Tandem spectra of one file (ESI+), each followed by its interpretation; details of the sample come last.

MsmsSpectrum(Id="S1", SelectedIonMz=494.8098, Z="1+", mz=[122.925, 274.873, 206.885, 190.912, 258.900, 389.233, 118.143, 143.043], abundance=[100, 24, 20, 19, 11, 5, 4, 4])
Reads as inorganic or metal-containing ion. Confidence 0.80. tR 1.8 min.

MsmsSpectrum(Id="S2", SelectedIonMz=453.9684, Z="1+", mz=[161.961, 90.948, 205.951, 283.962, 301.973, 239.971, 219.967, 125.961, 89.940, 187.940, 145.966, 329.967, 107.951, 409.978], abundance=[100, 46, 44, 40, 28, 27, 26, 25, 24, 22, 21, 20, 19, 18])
Reads as inorganic or metal-containing ion. Confidence 0.80. tR 2.1 min.

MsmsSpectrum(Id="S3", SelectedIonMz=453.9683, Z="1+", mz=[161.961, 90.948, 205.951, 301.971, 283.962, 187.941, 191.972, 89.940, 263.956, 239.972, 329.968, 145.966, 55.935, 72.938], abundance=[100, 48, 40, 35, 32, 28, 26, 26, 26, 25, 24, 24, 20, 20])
Reads as inorganic or metal-containing ion. Confidence 0.80. tR 2.2 min.

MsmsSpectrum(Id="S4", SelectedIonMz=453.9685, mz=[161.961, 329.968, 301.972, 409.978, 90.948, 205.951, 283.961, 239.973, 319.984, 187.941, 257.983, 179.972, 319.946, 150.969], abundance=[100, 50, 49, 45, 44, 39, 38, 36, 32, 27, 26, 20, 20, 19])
Reads as inorganic or metal-containing ion. Confidence 0.80. tR 2.2 min.

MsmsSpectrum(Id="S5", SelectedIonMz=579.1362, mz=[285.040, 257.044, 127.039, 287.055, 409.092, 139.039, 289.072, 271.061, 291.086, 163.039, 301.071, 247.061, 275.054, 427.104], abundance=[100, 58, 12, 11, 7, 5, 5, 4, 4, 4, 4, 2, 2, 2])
Formula candidates: C26H27O15+ (score 0.73, explains 90%). If right, neutral C26H26O15, [M+H]+. If C26H27O15+: peaks explained: 409.092 C22H17O8+, 291.086 C15H15O6+, 289.072 C15H13O6+, 287.055 C15H11O6+, 285.040 C15H9O6+, 271.061 C15H11O5+, 257.044 C14H9O5+, 163.039 C9H7O3+, 139.039 C7H7O3+, 127.039 C6H7O3+. tR 3.4 min.

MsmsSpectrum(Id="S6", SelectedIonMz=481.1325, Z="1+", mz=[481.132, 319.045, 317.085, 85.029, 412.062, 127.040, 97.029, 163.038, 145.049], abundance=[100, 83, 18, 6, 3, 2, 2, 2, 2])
C22H25O12+; most likely C22H24O12 as [M+H]+. No structure assigned. This scan alone may not settle the call. Confidence 0.77. tR 3.7 min.
Assigned peaks: m/z 481.132 precursor; m/z 319.045 C15H11O8+; m/z 85.029 C4H5O2+

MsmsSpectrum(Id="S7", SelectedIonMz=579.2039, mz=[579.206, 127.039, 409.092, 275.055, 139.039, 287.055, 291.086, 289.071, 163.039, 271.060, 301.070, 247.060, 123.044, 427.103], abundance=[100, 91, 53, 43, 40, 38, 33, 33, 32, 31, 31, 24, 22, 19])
Ion formula probably C26H36NaO13+. Confidence 0.63. tR 3.9 min.
Assigned peaks: m/z 579.206 precursor; m/z 301.070 C16H13O6+; m/z 291.086 C15H15O6+; m/z 289.071 C15H13O6+; m/z 287.055 C15H11O6+; m/z 275.055 C14H11O6+; m/z 271.060 C15H11O5+; m/z 247.060 C13H11O5+; m/z 163.039 C9H7O3+; m/z 139.039 C7H7O3+; m/z 127.039 C6H7O3+; m/z 123.044 C7H7O2+

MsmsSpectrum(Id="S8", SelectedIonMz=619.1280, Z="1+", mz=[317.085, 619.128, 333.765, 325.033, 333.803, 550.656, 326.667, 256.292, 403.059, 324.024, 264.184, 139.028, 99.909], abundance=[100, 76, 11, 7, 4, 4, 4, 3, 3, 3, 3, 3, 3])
Ion formula C26H28NaO16+; adduct and structure open. This scan alone may not settle the call. Confidence 0.93. tR 3.9 min.
Assigned peaks: m/z 619.128 precursor; m/z 325.033 C15H10NaO7+; m/z 317.085 C11H18NaO9+
Structure candidates for C26H28O16 [M+Na]+, most likely first: 5% O=c1c(OC2OC(COC3OCC(O)(CO)C3O)C(O)C(O)C2O)c(-c2ccc(O)c(O)c2)oc2cc(O)cc(O)c12; 4% O=c1c(O)c(-c2ccc(O)c(O)c2)oc2cc(OC3OC(CO)C(O)C(OC4OCC(O)C(O)C4O)C3O)cc(O)c12; 4% Quercetin 3-sambubioside, O=c1c(OC2OC(CO)C(O)C(O)C2OC2OCC(O)C(O)C2O)c(-c2ccc(O)c(O)c2)oc2cc(O)cc(O)c12; 3% Quercetin-3-O-vicianoside, O=c1c(OC2OC(COC3OCC(O)C(O)C3O)C(O)C(O)C2O)c(-c2ccc(O)c(O)c2)oc2cc(O)cc(O)c12; 3% O=c1c(O)c(-c2ccc(O)c(O)c2)oc2cc(OC3OC(COC4OCC(O)C(O)C4O)C(O)C(O)C3O)cc(O)c12; 81% other

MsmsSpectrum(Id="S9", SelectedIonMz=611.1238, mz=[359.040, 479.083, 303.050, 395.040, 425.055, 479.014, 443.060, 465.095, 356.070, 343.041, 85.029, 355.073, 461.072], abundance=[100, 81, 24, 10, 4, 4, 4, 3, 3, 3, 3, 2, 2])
C26H27O17+; most likely C26H26O17 as [M+H]+. No structure assigned. Confidence 0.73. tR 4.0 min.
Assigned peaks: m/z 479.083 C21H19O13+; m/z 425.055 C14H17O15+; m/z 359.040 C17H11O9+; m/z 303.050 C15H11O7+

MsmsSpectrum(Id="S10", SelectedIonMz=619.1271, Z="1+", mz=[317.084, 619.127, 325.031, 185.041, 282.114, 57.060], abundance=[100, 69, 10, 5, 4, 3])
[M+Na]+ of C26H28O16; a weak lead is Quercetin 3-sambubioside, O=c1c(OC2OC(CO)C(O)C(O)C2OC2OCC(O)C(O)C2O)c(-c2ccc(O)c(O)c2)oc2cc(O)cc(O)c12 or something close to it. Confidence 0.52. tR 4.0 min.
Assigned peaks: m/z 619.127 precursor; m/z 325.031 C15H10NaO7+; m/z 317.084 C11H18NaO9+; m/z 185.041 C6H10NaO5+
Structure candidates for C26H28O16 [M+Na]+, most likely first: 29% Quercetin 3-sambubioside, O=c1c(OC2OC(CO)C(O)C(O)C2OC2OCC(O)C(O)C2O)c(-c2ccc(O)c(O)c2)oc2cc(O)cc(O)c12; 5% Quercetin-3-O-vicianoside, O=c1c(OC2OC(COC3OCC(O)C(O)C3O)C(O)C(O)C2O)c(-c2ccc(O)c(O)c2)oc2cc(O)cc(O)c12; 66% other

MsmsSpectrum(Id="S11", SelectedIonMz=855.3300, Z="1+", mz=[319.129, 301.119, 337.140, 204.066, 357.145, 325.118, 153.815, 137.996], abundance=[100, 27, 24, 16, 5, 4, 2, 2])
Ion formula probably C41H51N4O16+. Confidence 0.77. tR 4.1 min.
Assigned peaks: m/z 357.145 C19H21N2O5+; m/z 337.140 C16H21N2O6+; m/z 319.129 C16H19N2O5+; m/z 301.119 C16H17N2O4+; m/z 204.066 C11H10NO3+

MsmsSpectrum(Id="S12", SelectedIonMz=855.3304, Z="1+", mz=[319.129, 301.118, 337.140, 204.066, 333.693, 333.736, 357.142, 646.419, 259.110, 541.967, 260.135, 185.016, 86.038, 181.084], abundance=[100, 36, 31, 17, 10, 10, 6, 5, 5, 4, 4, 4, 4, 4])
C41H51N4O16+; most likely C41H50N4O16 as [M+H]+. No structure assigned. Confidence 0.75. tR 4.1 min.
Assigned peaks: m/z 337.140 C16H21N2O6+; m/z 319.129 C16H19N2O5+; m/z 301.118 C16H17N2O4+; m/z 204.066 C11H10NO3+

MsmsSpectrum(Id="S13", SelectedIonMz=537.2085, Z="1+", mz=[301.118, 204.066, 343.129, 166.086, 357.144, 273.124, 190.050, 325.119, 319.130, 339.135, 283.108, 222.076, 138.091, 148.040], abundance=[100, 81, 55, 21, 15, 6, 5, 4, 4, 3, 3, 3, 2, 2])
Ion formula probably C25H33N2O11+. Confidence 0.70. tR 4.1 min.
Assigned peaks: m/z 357.144 C19H21N2O5+; m/z 343.129 C18H19N2O5+; m/z 301.118 C16H17N2O4+; m/z 273.124 C15H17N2O3+; m/z 204.066 C11H10NO3+; m/z 190.050 C10H8NO3+; m/z 166.086 C9H12NO2+

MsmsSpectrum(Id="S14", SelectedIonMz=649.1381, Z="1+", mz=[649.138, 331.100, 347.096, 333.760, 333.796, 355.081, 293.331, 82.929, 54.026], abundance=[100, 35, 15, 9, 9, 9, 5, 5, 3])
Ion formula probably C27H30NaO17+. Confidence 0.85. tR 4.1 min.
Assigned peaks: m/z 649.138 precursor; m/z 347.096 C12H20NaO10+; m/z 331.100 C12H20NaO9+
Structure candidates for C27H30O17 [M+Na]+, most likely first: 20% myricetin-3-rutinoside, CC1OC(OCC2OC(Oc3c(-c4cc(O)c(O)c(O)c4)oc4cc(O)cc(O)c4c3=O)C(O)C(O)C2O)C(O)C(O)C1O; 7% myricetin-O-hexosyl-deoxyhexoside, CC1OC(OC2C(Oc3c(-c4cc(O)c(O)c(O)c4)oc4cc(O)cc(O)c4c3=O)OC(CO)C(O)C2O)C(O)C(O)C1O; 4% myricetin 3-O-[beta-glucosyl-(1->2)-rhamnoside], CC1OC(Oc2c(-c3cc(O)c(O)c(O)c3)oc3cc(O)cc(O)c3c2=O)C(OC2OC(CO)C(O)C(O)C2O)C(O)C1O; 3% CC1OC(Oc2cc(-c3oc4cc(O)cc(O)c4c(=O)c3O)cc(O)c2O)C(O)C(OC2OC(CO)C(O)C(O)C2O)C1O; 3% CC1OC(OCC2OC(Oc3cc(O)c4c(=O)c(O)c(-c5cc(O)c(O)c(O)c5)oc4c3)C(O)C(O)C2O)C(O)C(O)C1O; 63% other

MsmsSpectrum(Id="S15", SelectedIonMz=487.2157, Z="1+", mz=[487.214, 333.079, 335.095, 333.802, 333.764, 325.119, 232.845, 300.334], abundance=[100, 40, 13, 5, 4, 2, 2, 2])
Ion formula probably C21H36NaO11+. Confidence 0.89. tR 4.2 min.
Assigned peaks: m/z 487.214 precursor; m/z 335.095 C11H20NaO10+; m/z 333.079 C11H18NaO10+
Structure candidates for C21H36O11 [M+Na]+, most likely first: 11% C=CC(C)(CCC=C(C)CO)OC1OC(COC2OCC(O)C(O)C2O)C(O)C(O)C1O; 89% other

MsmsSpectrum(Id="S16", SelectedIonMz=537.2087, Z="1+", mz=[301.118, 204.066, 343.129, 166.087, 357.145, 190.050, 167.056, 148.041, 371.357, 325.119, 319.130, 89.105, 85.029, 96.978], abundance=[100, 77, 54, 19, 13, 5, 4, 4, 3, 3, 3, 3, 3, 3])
Ion formula probably C25H33N2O11+. Confidence 0.70. tR 4.2 min.
Assigned peaks: m/z 357.145 C19H21N2O5+; m/z 343.129 C18H19N2O5+; m/z 301.118 C16H17N2O4+; m/z 204.066 C11H10NO3+; m/z 190.050 C10H8NO3+; m/z 167.056 C5H11O6+; m/z 166.087 C9H12NO2+

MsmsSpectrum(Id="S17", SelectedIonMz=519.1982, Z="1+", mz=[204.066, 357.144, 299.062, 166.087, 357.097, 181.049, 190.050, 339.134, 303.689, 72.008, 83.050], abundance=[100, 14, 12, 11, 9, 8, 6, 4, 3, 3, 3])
Formula candidates: C26H35N2O5S2+ (score 0.10, explains 95%). tR 4.2 min.

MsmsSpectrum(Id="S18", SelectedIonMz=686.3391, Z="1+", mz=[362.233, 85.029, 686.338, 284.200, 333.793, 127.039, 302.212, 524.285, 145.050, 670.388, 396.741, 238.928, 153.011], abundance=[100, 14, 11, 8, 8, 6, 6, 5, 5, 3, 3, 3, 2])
Ion formula probably C33H52NO14+. Confidence 0.61. tR 4.2 min.
Assigned peaks: m/z 686.338 precursor; m/z 524.285 C27H42NO9+; m/z 362.233 C21H32NO4+; m/z 302.212 C19H28NO2+; m/z 284.200 C19H26NO+; m/z 145.050 C6H9O4+; m/z 127.039 C6H7O3+; m/z 85.029 C4H5O2+

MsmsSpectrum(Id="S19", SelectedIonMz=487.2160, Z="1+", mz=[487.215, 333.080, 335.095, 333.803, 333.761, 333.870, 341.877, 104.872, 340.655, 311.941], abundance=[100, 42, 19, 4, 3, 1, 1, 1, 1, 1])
Ion formula probably C21H36NaO11+. Likely class: Fatty Acyls. Confidence 0.89. tR 4.2 min.
Assigned peaks: m/z 487.215 precursor; m/z 335.095 C11H20NaO10+; m/z 333.080 C11H18NaO10+
Structure candidates for C21H36O11 [M+Na]+, most likely first: 11% C=CC(C)(CCC=C(C)CO)OC1OC(COC2OCC(O)C(O)C2O)C(O)C(O)C1O; 89% other

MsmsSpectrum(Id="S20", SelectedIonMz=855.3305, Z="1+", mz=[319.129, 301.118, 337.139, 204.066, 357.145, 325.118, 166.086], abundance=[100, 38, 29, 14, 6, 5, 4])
Ion formula probably C41H51N4O16+. Confidence 0.77. tR 4.2 min.
Assigned peaks: m/z 357.145 C19H21N2O5+; m/z 337.139 C16H21N2O6+; m/z 325.118 C18H17N2O4+; m/z 319.129 C16H19N2O5+; m/z 301.118 C16H17N2O4+; m/z 204.066 C11H10NO3+

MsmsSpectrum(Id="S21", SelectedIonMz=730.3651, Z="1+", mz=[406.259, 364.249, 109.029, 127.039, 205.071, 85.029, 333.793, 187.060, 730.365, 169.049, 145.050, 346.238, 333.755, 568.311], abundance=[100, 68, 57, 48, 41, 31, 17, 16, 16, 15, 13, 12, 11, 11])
Ion formula probably C35H56NO15+. Confidence 0.83. tR 4.2 min.
Assigned peaks: m/z 730.365 precursor; m/z 568.311 C29H46NO10+; m/z 406.259 C23H36NO5+; m/z 364.249 C21H34NO4+; m/z 346.238 C21H32NO3+; m/z 205.071 C8H13O6+; m/z 187.060 C8H11O5+; m/z 169.049 C8H9O4+; m/z 145.050 C6H9O4+; m/z 127.039 C6H7O3+; m/z 109.029 C6H5O2+; m/z 85.029 C4H5O2+

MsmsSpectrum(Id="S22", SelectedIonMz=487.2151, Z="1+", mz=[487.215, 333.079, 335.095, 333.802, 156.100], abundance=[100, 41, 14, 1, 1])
Ion formula probably C21H36NaO11+. Confidence 0.89. tR 4.2 min.
Assigned peaks: m/z 487.215 precursor; m/z 335.095 C11H20NaO10+; m/z 333.079 C11H18NaO10+
Structure candidates for C21H36O11 [M+Na]+, most likely first: 11% C=CC(C)(CCC=C(C)CO)OC1OC(COC2OCC(O)C(O)C2O)C(O)C(O)C1O; 89% other

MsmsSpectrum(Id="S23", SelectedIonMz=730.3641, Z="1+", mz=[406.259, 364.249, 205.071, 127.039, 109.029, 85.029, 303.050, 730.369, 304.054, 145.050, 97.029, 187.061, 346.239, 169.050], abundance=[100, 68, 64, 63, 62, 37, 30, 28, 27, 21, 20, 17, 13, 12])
Ion formula probably C35H56NO15+. Confidence 0.83. tR 4.2 min.
Assigned peaks: m/z 730.369 precursor; m/z 406.259 C23H36NO5+; m/z 364.249 C21H34NO4+; m/z 346.239 C21H32NO3+; m/z 303.050 C15H11O7+; m/z 205.071 C8H13O6+; m/z 187.061 C8H11O5+; m/z 169.050 C8H9O4+; m/z 145.050 C6H9O4+; m/z 127.039 C6H7O3+; m/z 109.029 C6H5O2+; m/z 97.029 C5H5O2+; m/z 85.029 C4H5O2+

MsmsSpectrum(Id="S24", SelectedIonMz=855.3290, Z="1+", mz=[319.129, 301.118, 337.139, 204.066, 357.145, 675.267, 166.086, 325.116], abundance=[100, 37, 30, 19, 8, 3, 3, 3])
Ion formula probably C41H51N4O16+. Confidence 0.77. tR 4.2 min.
Assigned peaks: m/z 357.145 C19H21N2O5+; m/z 337.139 C16H21N2O6+; m/z 319.129 C16H19N2O5+; m/z 301.118 C16H17N2O4+; m/z 204.066 C11H10NO3+

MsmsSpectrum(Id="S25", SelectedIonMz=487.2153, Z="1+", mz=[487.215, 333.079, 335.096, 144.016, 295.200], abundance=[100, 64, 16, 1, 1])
C21H36NaO11+; most likely C21H36O11 as [M+Na]+. No structure assigned. Confidence 0.77. tR 4.2 min.
Assigned peaks: m/z 487.215 precursor; m/z 335.096 C11H20NaO10+; m/z 333.079 C11H18NaO10+
Structure candidates for C21H36O11 [M+Na]+, most likely first: 37% C=CC(C)(CCC=C(C)CO)OC1OC(COC2OCC(O)C(O)C2O)C(O)C(O)C1O; 11% C=CC(C)(CCC=C(C)CO)OC1OC(COC2OCC(O)(CO)C2O)C(O)C(O)C1O; 52% other

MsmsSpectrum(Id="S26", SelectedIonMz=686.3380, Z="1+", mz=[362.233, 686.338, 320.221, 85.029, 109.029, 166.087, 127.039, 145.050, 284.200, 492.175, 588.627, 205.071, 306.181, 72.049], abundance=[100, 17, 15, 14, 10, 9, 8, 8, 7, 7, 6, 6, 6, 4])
Ion formula probably C33H52NO14+. Confidence 0.61. tR 4.3 min.
Assigned peaks: m/z 686.338 precursor; m/z 362.233 C21H32NO4+; m/z 320.221 C19H30NO3+; m/z 284.200 C19H26NO+; m/z 205.071 C8H13O6+; m/z 166.087 C9H12NO2+; m/z 145.050 C6H9O4+; m/z 127.039 C6H7O3+; m/z 109.029 C6H5O2+; m/z 85.029 C4H5O2+

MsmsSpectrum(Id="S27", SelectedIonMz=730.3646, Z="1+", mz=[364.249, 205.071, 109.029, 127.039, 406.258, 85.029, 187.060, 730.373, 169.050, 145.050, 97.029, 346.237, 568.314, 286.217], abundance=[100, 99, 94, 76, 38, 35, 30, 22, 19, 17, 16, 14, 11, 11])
C35H56NO15+; most likely C35H55NO15 as [M+H]+. No structure assigned. Confidence 0.71. tR 4.3 min.
Assigned peaks: m/z 730.373 precursor; m/z 568.314 C29H46NO10+; m/z 406.258 C23H36NO5+; m/z 364.249 C21H34NO4+; m/z 346.237 C21H32NO3+; m/z 286.217 C19H28NO+; m/z 205.071 C8H13O6+; m/z 187.060 C8H11O5+; m/z 169.050 C8H9O4+; m/z 145.050 C6H9O4+; m/z 127.039 C6H7O3+; m/z 109.029 C6H5O2+; m/z 97.029 C5H5O2+; m/z 85.029 C4H5O2+

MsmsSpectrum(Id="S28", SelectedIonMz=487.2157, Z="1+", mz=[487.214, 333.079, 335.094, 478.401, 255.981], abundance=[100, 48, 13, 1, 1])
Ion formula probably C21H36NaO11+. Confidence 0.81. tR 4.3 min.
Assigned peaks: m/z 487.214 precursor; m/z 335.094 C11H20NaO10+; m/z 333.079 C11H18NaO10+
Structure candidates for C21H36O11 [M+Na]+, most likely first: 20% C=CC(C)(CCC=C(C)CO)OC1OC(COC2OCC(O)C(O)C2O)C(O)C(O)C1O; 9% C=CC(C)(CCC=C(C)CO)OC1OC(COC2OCC(O)(CO)C2O)C(O)C(O)C1O; 71% other

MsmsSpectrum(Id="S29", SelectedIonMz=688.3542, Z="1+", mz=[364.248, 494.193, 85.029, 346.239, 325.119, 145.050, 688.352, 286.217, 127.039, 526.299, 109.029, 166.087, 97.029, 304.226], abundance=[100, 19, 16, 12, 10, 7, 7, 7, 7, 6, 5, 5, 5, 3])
C33H54NO14+; most likely C33H53NO14 as [M+H]+. No structure assigned. Confidence 0.75. tR 4.3 min.
Assigned peaks: m/z 688.352 precursor; m/z 364.248 C21H34NO4+; m/z 346.239 C21H32NO3+; m/z 286.217 C19H28NO+; m/z 166.087 C9H12NO2+; m/z 145.050 C6H9O4+; m/z 127.039 C6H7O3+; m/z 109.029 C6H5O2+; m/z 97.029 C5H5O2+; m/z 85.029 C4H5O2+

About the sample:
Organism: Hibiscus sabdariffa
Acquired on: Orbitrap Fusion
Setting: botanical garden, adult live plants
Material: stem
Title: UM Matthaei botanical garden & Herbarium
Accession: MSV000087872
